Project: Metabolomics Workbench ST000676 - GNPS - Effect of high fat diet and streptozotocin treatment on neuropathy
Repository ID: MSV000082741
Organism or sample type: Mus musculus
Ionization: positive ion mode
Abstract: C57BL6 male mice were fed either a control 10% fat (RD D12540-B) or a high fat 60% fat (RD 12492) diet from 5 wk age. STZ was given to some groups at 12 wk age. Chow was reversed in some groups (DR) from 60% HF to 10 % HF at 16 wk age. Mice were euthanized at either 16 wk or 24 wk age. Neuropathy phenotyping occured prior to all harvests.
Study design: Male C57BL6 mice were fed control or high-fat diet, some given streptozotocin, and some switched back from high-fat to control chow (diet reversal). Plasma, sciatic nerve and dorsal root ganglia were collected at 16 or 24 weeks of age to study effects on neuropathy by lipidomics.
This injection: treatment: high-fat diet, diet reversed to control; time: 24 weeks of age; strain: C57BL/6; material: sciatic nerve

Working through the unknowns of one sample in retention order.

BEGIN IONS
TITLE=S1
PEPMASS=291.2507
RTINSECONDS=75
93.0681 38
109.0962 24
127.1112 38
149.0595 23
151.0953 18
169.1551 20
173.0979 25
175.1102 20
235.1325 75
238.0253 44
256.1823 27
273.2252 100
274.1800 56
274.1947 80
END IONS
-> No annotation.

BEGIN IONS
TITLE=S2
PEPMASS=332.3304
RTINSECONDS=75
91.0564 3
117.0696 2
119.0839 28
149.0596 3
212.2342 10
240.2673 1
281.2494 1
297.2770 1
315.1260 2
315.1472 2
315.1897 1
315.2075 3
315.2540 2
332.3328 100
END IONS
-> Ion formula C23H42N+; adduct and structure open. This scan alone may not settle the call.

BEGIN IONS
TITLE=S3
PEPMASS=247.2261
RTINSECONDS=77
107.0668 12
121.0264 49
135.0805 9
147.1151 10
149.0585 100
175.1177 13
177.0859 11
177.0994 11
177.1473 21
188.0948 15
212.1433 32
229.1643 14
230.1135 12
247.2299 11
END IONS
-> No annotation.

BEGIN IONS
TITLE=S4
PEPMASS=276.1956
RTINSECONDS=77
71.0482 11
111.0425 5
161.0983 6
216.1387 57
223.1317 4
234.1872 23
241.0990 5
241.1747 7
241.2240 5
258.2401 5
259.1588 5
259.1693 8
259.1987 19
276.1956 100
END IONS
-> Likely formula C17H25NO2 ([M+H]+, ion C17H26NO2+).
Peak assignments: 276.1956 = C17H26NO2+ (precursor); 259.1693 = C17H23O2+ loss of NH3; 216.1387 = C14H18NO+ loss of C3H8O; 71.0482 = C4H7O+

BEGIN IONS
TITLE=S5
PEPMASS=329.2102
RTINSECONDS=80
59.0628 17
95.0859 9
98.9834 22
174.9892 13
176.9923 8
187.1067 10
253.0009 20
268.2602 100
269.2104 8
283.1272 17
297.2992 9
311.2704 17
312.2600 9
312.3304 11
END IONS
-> Small ions: 95.0859 C7H11+.

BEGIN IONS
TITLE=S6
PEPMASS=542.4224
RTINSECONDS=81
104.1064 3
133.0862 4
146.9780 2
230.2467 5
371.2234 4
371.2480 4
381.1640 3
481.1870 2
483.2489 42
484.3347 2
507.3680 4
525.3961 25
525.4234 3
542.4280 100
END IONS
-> Tentative composition C27H60NO9+. This scan alone may not settle the call.

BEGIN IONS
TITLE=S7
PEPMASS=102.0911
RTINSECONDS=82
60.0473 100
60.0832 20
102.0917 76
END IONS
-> Tentative composition C5H12NO+.

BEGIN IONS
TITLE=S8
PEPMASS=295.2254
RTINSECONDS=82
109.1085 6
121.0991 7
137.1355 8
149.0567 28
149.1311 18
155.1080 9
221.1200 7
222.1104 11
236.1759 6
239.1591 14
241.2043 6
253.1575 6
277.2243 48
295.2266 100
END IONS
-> Unknown.

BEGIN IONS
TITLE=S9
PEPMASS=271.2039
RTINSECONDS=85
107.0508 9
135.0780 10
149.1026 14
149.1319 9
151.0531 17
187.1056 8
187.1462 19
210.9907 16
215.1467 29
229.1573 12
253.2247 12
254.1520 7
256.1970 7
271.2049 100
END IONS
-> Tentative composition C19H27O+. This scan alone may not settle the call.

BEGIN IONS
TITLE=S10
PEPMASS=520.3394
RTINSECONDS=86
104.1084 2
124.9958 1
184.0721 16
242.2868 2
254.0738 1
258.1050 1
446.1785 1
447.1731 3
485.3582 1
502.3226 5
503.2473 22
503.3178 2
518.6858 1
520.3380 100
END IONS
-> Ion formula C26H51NO7P+; adduct and structure open. This scan alone may not settle the call.

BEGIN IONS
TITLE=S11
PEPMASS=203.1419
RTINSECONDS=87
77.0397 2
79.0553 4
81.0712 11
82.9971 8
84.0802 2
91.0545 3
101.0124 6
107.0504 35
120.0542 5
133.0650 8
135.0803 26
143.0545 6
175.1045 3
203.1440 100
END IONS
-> Tentative composition C14H19O+. This scan alone may not settle the call.

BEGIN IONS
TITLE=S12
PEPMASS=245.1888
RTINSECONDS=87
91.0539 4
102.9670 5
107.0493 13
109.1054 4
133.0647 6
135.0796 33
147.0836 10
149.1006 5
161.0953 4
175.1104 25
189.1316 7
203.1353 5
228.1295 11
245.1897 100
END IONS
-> Small ions: 107.0493 C7H7O+, 91.0539 C7H7+.

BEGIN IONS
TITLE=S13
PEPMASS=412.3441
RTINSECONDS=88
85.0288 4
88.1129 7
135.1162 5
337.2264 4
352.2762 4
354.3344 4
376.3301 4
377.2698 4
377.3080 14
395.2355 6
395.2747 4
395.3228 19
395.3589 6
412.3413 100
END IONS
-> Mass differences fit H2O + NH3 to 377.3080. Small ions: 135.1162 C10H15+, 88.1129 C5H14N+, 85.0288 C4H5O2+.

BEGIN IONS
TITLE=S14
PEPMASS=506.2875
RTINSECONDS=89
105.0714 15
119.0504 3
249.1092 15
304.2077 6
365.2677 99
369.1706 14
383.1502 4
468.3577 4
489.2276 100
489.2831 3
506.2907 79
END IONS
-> Tentative composition C24H45NO8P+. This ion alone may not settle the call.

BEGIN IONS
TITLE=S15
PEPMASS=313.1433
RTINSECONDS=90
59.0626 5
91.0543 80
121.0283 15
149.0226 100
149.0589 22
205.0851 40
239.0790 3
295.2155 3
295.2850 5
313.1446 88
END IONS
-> [M+H]+ of C19H20O4; probably Benzyl butyl phthalate, CCCCOC(=O)c1ccccc1C(=O)OCc1ccccc1 or a near isomer.
Chance of each structure for C19H20O4 [M+H]+: Benzyl butyl phthalate, CCCCOC(=O)c1ccccc1C(=O)OCc1ccccc1, p=0.70; none of these, p=0.30
Peak assignments: 313.1446 = C19H21O4+ (precursor); 205.0851 = C12H13O3+; 149.0589 = C9H9O2+; 149.0226 = C8H5O3+; 121.0283 = C7H5O2+; 91.0543 = C7H7+

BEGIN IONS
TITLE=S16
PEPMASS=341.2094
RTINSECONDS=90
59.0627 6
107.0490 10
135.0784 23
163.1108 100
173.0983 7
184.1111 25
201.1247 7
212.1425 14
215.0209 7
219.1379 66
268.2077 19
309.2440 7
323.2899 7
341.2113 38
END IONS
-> Tentative composition C22H29O3+. This scan alone may not settle the call.
Peak assignments: 341.2113 = C22H29O3+ (precursor); 219.1379 = C14H19O2+; 163.1108 = C11H15O+; 107.0490 = C7H7O+

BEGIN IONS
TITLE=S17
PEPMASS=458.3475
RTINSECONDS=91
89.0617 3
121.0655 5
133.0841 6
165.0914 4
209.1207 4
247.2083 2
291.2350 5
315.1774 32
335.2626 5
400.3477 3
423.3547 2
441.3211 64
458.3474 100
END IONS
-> Likely formula C25H44O6 ([M+NH4]+, ion C25H48NO6+). This scan alone may not settle the call.
Chance of each structure for C25H44O6 [M+NH4]+: CCCCCCCCCc1ccc(OCCOCCOCCOCCOCCO)cc1, p=0.14; CCCCCCC(C)(C)c1ccc(OCCOCCOCCOCCOCCO)cc1, p=0.05; none of these, p=0.81
Peak assignments: 458.3474 = C25H48NO6+ (precursor); 441.3211 = C25H45O6+ loss of NH3; 165.0914 = C10H13O2+; 121.0655 = C8H9O+

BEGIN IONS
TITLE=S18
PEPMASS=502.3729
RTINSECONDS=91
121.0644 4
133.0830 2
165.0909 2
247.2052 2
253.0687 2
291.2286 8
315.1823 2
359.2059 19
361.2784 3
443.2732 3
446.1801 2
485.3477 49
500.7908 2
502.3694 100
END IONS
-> Mass differences fit NH3 to 485.3477.

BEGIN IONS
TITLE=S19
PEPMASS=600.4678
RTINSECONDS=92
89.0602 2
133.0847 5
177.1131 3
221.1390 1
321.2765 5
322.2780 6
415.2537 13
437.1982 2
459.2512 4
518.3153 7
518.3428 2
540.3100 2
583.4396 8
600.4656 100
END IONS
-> Ion formula C30H66NO10+; adduct and structure open. This scan alone may not settle the call.

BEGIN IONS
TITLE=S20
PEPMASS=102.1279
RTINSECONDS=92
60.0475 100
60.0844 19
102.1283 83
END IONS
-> Tentative composition C6H16N+.

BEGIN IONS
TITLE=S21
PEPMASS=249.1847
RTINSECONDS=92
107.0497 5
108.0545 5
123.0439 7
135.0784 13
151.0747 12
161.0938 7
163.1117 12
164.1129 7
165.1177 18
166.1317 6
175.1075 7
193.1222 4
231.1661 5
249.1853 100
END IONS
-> Tentative composition C16H25O2+.

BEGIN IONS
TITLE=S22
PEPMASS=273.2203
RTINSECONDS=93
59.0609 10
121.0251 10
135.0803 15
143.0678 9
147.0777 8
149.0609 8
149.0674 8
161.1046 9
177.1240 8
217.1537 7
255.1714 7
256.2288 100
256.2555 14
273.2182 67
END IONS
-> Tentative composition C19H29O+. This scan alone may not settle the call.

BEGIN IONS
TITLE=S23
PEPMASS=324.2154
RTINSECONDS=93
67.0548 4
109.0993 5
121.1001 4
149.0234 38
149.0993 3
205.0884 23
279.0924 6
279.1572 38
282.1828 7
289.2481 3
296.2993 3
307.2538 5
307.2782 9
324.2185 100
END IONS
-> Tentative composition C18H30NO4+. This scan alone may not settle the call.
Peak assignments: 324.2185 = C18H30NO4+ (precursor); 282.1828 = C16H26O4+•; 279.1572 = C16H23O4+ loss of C2H7N; 149.0234 = C8H5O3+; 121.1001 = C9H13+; 67.0548 = C5H7+

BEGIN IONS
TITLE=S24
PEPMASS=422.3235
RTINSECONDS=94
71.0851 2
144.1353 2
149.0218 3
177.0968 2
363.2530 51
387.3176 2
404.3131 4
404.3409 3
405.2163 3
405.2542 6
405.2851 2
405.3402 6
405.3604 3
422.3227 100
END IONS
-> Ion formula C23H45NNaO4+; adduct and structure open. This scan alone may not settle the call.

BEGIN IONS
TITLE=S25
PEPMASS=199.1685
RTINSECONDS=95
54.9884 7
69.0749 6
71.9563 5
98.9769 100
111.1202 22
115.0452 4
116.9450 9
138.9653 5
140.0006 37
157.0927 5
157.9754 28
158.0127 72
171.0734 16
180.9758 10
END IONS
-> Tentative composition C12H23O2+. This spectrum alone may not be enough to confirm it. Much of the strong signal is not assigned to this ion.

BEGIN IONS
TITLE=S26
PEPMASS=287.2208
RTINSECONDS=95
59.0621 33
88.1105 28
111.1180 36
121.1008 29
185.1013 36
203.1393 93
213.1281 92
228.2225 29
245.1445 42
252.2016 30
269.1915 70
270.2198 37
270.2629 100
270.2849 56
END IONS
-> Tentative composition C16H31O4+.

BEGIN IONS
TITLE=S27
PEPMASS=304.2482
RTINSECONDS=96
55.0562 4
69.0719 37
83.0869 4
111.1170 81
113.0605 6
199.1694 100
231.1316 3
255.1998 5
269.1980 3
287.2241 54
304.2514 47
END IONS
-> Tentative composition C16H34NO4+. This ion alone may not settle the call.
Peak assignments: 304.2514 = C16H34NO4+ (precursor); 199.1694 = C12H23O2+; 113.0605 = C6H9O2+; 111.1170 = C8H15+

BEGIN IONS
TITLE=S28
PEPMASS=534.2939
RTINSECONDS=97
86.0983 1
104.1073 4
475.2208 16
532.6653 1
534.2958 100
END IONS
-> Likely formula C24H50NO7P ([M+K]+, ion C24H50KNO7P+).
Peak assignments: 534.2958 = C24H50KNO7P+ (precursor); 475.2208 = C21H41KO7P+ loss of C3H9N; 104.1073 = C5H14NO+

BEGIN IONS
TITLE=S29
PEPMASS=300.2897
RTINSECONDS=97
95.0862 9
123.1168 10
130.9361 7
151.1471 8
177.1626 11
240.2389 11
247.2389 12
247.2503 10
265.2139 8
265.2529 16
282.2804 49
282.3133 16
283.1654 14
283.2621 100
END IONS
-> Mass differences fit NH3 to 283.2621, H2O to 282.2804, H2O + NH3 to 265.2529. Ranked ion formulas (unconfirmed): C18H38NO2+ (49% of fragment height). Top candidate: [M+H]+ of C18H37NO2. Assuming C18H38NO2+: fragment formulas: 283.2621 C18H35O2+, 282.2804 C18H36NO+, 265.2529 C18H33O+, 151.1471 C11H19+, 123.1168 C9H15+, 95.0862 C7H11+.
